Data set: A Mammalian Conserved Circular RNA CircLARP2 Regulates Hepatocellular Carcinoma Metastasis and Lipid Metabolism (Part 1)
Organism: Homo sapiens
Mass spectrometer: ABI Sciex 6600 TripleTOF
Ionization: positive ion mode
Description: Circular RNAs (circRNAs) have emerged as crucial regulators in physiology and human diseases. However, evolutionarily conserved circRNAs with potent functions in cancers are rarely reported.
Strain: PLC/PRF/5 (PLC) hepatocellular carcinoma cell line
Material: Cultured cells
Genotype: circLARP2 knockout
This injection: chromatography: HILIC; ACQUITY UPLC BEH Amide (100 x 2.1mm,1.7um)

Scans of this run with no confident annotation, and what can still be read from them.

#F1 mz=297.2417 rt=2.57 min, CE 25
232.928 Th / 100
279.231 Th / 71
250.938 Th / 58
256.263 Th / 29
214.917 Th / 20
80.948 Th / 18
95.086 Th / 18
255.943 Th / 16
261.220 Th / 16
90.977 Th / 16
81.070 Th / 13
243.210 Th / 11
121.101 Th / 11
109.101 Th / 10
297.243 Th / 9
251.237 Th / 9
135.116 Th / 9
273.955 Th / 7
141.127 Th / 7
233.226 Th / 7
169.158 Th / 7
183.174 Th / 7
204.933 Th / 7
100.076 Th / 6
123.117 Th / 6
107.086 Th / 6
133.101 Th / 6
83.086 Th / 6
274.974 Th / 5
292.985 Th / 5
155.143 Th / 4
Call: Composition C18H33O3+; not identified further. Much of the strong signal is not assigned to this ion. The spectrum may be mixed.

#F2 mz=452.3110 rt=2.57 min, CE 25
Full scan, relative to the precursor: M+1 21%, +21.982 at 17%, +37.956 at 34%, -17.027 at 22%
280.299 Th / 100 [C19H38N+]
298.310 Th / 57 [C19H40NO+]
452.313 Th / 56 [C22H47NO6P+ precursor]
434.302 Th / 38 [C22H45NO5P+]
163.133 Th / 19 [C8H19O3+]
320.306 Th / 13
145.122 Th / 13 [C8H17O2+]
149.023 Th / 12 [C8H5O3+]
89.060 Th / 11
378.276 Th / 11 [C19H41NO4P+]
317.196 Th / 11
217.107 Th / 8
155.070 Th / 8 [C8H11O3+]
90.977 Th / 5
167.033 Th / 4
102.128 Th / 4 [C6H16N+]
Call: Tentatively the lipid LPE O-17:1 (C22H46NO6P, [M+H]+). A better scan would help confirm this. Estimated probability 0.66.

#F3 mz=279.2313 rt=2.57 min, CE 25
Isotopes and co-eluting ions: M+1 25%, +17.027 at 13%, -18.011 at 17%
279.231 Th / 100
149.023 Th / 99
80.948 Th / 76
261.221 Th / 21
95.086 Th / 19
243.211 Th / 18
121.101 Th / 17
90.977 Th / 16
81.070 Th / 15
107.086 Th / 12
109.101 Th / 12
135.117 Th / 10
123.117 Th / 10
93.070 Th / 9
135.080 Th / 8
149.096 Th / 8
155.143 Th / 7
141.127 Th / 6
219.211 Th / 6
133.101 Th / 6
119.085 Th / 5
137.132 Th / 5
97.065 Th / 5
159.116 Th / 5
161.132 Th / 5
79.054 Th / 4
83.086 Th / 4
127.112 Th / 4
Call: Composition C18H31O2+; not identified further.
